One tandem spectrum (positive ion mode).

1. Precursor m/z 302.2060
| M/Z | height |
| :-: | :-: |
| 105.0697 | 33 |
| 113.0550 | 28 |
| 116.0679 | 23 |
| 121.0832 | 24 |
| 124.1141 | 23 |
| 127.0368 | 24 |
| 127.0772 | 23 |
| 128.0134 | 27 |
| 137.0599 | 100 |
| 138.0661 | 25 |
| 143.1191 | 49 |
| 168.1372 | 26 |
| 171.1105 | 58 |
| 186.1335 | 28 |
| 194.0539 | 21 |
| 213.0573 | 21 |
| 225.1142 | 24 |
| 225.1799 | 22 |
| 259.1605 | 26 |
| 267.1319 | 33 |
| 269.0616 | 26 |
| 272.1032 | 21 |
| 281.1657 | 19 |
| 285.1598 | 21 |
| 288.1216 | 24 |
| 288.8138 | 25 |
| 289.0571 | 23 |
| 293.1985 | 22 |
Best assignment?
By mass alone: 143.1191 C7H15N2O+. RT = 140 s

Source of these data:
Source: Homo sapiens
Instrument: maXis
Material: skin swab, Arm
Method: C18 positive ESI, maXis Q-TOF
Time: week 9
Treatment: personal products resumed
Clinical group: healthy
Title: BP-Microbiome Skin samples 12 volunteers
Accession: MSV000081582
